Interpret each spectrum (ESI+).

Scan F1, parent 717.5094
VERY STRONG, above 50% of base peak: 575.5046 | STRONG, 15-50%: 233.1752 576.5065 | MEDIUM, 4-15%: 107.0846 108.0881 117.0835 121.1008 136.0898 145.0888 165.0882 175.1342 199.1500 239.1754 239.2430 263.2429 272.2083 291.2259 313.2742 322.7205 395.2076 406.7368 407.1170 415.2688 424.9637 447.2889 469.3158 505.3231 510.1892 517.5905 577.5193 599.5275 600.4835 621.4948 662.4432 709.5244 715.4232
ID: Low-mass fragments fit 121.1008 C9H13+, 107.0846 C8H11+. Retention 504 s.

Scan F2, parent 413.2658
VERY STRONG, above 50% of base peak: 413.2653 [C24H38NaO4+ (precursor)] | STRONG, 15-50%: 189.0164 [C8H6NaO4+] 301.1390 [C16H22NaO4+] | MEDIUM, 4-15%: 151.0770 302.1378 411.3434 | WEAK, below 4%: 117.0725 125.0951 [C8H13O+] 145.1003 [C11H13+] 155.9670 159.0078 161.1285 162.1343 165.0583 177.0907 [C11H13O2+] 183.1007 199.0459 212.9565 236.1287 240.2309 269.2305 274.1214 304.1726 305.2798 311.3297 320.1563 329.0482 342.1688 370.1025 387.3294 406.9399 411.1760
ID: Tentatively Dioctyl Phthalate, CCCCCCCCOC(=O)c1ccccc1C(=O)OCCCCCCCC or a related isomer (C24H38O4, [M+Na]+). Likely class: Benzene and substituted derivatives. Estimated probability 0.57. Retention 506 s.
Chance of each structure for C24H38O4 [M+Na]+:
- Dioctyl Phthalate, CCCCCCCCOC(=O)c1ccccc1C(=O)OCCCCCCCC 57%
- Diisooctyl phthalate, CC(C)CCCCCOC(=O)c1ccccc1C(=O)OCCCCCC(C)C 9%
- something else 34%

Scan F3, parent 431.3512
VERY STRONG, above 50% of base peak: 167.0696 [C9H11O3+] | STRONG, 15-50%: 137.0612 151.0762 [C9H11O2+] 165.0540 [C9H9O3+] 165.0913 [C10H13O2+] 177.0910 [C11H13O2+] 179.0728 193.0874 | MEDIUM, 4-15%: 97.1048 138.0697 147.0806 [C10H11O+] 149.0654 149.1349 151.0496 157.1043 161.0540 168.0713 175.0765 175.1148 178.0968 179.1057 [C11H15O2+] 181.0914 189.0858 194.9986 197.0101 197.0250 203.1035 207.0953 213.0119 217.0037 217.1283 231.1792 235.1303 266.0488 301.2608 398.1008
ID: Best ion formula, uncertain: C28H47O3+. Estimated probability 0.84. Retention 508 s.

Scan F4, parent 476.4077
VERY STRONG, above 50% of base peak: 167.0704 [C9H11O3+] | STRONG, 15-50%: 151.0730 165.0865 207.1021 [C12H15O3+] 431.3528 [C28H47O3+ loss of C2H7N] 432.3507 | MEDIUM, 4-15%: 95.0881 123.1159 [C9H15+] 137.0585 [C8H9O2+] 139.0021 151.1429 158.0789 161.0592 [C10H9O2+] 165.0550 [C9H9O3+] 165.1338 168.0718 171.0160 177.0932 179.0723 179.1033 181.0862 [C10H13O3+] 189.0887 193.0852 [C11H13O3+] 194.1046 195.0765 203.1078 205.1221 [C13H17O2+] 221.1194 231.1379 [C15H19O2+] 235.1380 249.1547 305.2132 319.2254 [C20H31O3+] 319.9715 413.3463 476.4145 [C30H54NO3+ (precursor)]
ID: Best ion formula, uncertain: C30H54NO3+. This scan alone may not settle the call. Estimated probability 0.80. Retention 509 s.

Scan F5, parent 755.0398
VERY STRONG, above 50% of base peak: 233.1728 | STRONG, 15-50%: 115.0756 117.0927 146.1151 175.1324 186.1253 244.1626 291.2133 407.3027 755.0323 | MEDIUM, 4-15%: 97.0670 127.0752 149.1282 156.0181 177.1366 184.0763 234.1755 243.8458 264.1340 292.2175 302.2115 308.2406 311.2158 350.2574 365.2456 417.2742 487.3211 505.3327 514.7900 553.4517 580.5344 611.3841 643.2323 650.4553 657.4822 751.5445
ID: Low-mass fragments fit 149.1282 C6H17N2O2+, 115.0756 C6H11O2+. Retention 511 s.

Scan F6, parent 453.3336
VERY STRONG, above 50% of base peak: 187.0360 [C9H8NaO3+] | MEDIUM, 4-15%: 188.0380 205.0458 310.3158 453.3334 [C28H46NaO3+ (precursor)] | WEAK, below 4%: 170.1549 189.0408
ID: Best ion formula, uncertain: C28H46NaO3+. Another ion of the same compound would help confirm this. Estimated probability 0.79. Retention 519 s.

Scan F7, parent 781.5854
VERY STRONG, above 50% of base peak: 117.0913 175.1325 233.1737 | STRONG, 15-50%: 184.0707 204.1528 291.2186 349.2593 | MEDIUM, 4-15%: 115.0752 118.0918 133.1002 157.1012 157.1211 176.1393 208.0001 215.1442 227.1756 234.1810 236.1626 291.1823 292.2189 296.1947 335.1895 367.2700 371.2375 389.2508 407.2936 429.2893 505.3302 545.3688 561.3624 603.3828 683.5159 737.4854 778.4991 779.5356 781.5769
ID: Low-mass fragments fit 157.1012 C12H13+, 133.1002 C10H13+, 117.0913 C6H13O2+. Retention 524 s.

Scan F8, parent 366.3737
VERY STRONG, above 50% of base peak: 284.2955 [C18H38NO+ loss of C6H10] | STRONG, 15-50%: 285.2978 366.3724 [C24H48NO+ (precursor)] | MEDIUM, 4-15%: 111.1219 | WEAK, below 4%: 150.1381 203.0536 217.1465
ID: Best ion formula, uncertain: C24H48NO+. This scan alone may not settle the call. Estimated probability 0.78. Retention 528 s.
Chance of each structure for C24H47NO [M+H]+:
- N-cyclohexyloctadecanamide, CCCCCCCCCCCCCCCCCC(=O)NC1CCCCC1 8%
- N-(3-ethylcyclobutyl)octadecanamide, CCCCCCCCCCCCCCCCCC(=O)NC1CC(CC)C1 3%
- something else 89%

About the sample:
Mass spectrometer: maXis
Method: maXis Q-TOF, C18, positive ESI
Run type: blank
Title: 3DAtta texana fungus garden
Accession: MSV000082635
